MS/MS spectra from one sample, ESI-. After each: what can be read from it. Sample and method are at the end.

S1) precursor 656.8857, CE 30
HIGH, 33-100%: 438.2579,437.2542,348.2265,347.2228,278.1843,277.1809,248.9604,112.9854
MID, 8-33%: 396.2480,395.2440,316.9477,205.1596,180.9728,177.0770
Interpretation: Likely inorganic or metal-containing ion. A better scan would help confirm this. The spectrum may be mixed. Observed at 305 s.

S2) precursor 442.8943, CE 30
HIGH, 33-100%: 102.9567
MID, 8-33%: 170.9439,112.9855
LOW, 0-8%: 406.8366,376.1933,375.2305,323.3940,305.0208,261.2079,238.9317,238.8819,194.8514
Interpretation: Likely inorganic or metal-containing ion. Observed at 305 s.

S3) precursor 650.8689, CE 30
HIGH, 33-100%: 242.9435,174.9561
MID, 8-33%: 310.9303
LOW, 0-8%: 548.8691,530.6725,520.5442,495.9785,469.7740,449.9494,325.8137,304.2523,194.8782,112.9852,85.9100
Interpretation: Likely inorganic or metal-containing ion. A better scan would help confirm this. Observed at 298 s.

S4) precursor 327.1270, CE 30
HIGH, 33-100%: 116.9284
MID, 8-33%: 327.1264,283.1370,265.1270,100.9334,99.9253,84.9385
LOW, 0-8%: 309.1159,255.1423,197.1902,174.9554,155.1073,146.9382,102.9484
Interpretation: Probably not a sample metabolite as such: iron adduct ion, FeC15H27O4-. Observed at 298 s.

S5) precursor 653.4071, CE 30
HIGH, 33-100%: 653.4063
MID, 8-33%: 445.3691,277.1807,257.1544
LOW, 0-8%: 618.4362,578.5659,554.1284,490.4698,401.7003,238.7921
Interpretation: Ion formula probably C39H57O8-. Observed at 300 s.
Peak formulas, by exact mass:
- 257.1544 C17H21O2-
- 277.1807 C17H25O3-
- 445.3691 C29H49O3-
- 653.4063 C39H57O8- (precursor)

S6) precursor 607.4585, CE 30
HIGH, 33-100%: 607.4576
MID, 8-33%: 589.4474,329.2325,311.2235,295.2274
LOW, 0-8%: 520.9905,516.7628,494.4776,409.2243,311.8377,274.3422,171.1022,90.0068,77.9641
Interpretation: Ion formula probably C36H63O7-. Observed at 307 s.
Peak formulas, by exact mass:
- 171.1022 C9H15O3-
- 295.2274 C18H31O3-
- 311.2235 C18H31O4-
- 329.2325 C18H33O5-
- 409.2243 C22H33O7-
- 589.4474 C36H61O6-
- 607.4576 C36H63O7- (precursor)
Ranked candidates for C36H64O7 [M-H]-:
- CCCCCCCCCCC(O)C1CCC(C2CCC(C(O)CCCC(O)CCCCCCCC3=CC(C)OC3=O)O2)O1 13%
- CCCCCCCCCCCCC1OCOC(CCCCC(O)CCCCCC(O)CC2=CC(C)OC2=O)C2CCC1O2 8%
- Bullatacin, CCCCCCCCCCC(O)C1CCC(C2CCC(C(O)CCCCCCCCCC(O)CC3=CC(C)OC3=O)O2)O1 5%
- CCCCCCCCCC(O)C1CCC(C2CCC(C(O)CCCCCCCCCCC(O)CC3=CC(C)OC3=O)O2)O1 5%
- goniothalamicin formal, CCCCCCCCCCCCCCC(O)C1CCC(C2CCC(CCCCCC(O)CC3=CC(C)OC3=O)OCO2)O1 5%
- something else 64%

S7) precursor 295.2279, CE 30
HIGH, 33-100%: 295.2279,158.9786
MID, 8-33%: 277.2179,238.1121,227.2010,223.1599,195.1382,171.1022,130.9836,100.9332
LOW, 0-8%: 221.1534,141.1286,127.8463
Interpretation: Ion formula C18H31O3-; adduct and structure open. Observed at 300 s.

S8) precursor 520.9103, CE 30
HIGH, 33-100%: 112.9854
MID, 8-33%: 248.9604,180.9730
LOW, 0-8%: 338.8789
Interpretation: Likely inorganic or metal-containing ion. Observed at 306 s.

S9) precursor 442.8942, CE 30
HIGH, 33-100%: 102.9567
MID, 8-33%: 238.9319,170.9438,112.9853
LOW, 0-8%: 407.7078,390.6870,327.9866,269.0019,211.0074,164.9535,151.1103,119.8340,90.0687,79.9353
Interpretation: Likely inorganic or metal-containing ion. Observed at 298 s.

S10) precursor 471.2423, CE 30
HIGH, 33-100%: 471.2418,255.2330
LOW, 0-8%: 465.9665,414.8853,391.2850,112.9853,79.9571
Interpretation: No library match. Tentative formulas, best first: C24H39O7S- 0.19. Observed at 307 s.

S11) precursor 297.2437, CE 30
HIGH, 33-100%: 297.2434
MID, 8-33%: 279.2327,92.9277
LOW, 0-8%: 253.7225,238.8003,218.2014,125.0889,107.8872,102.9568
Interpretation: Ion formula probably C18H33O3-. May be an in-source fragment. Observed at 302 s.

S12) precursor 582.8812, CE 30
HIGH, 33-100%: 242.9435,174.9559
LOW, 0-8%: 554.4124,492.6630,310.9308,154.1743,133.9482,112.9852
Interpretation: Likely inorganic or metal-containing ion. Observed at 298 s.

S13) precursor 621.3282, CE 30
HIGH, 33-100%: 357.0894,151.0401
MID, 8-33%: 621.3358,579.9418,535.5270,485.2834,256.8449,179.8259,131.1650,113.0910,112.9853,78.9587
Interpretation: Ion formula probably C33H49O11-. A better scan would help confirm this. Some main peaks are unassigned, so the spectrum may be mixed. Observed at 298 s.

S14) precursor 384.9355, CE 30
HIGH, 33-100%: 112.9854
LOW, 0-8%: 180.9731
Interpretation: Probably not a sample metabolite as such: salt cluster ion, C6O6F9Na2-. Observed at 297 s.

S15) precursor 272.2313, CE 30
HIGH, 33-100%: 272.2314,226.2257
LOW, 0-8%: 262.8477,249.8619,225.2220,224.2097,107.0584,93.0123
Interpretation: Ion formula C16H31O3-; adduct and structure open. What was isolated is the M+1 isotope of that ion. Observed at 304 s.

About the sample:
Species: Helicoverpa armigera
MS platform: Thermo Fusion Tribrid Orbitrap
Study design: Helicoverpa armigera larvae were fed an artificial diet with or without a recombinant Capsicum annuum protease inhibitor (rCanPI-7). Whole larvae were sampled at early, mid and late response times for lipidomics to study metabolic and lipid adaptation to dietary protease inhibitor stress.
Material: whole larvae
Method: negative mode
Treatment: artificial diet (control)
Medium: artificial diet
Time: late response (48 h)
Title: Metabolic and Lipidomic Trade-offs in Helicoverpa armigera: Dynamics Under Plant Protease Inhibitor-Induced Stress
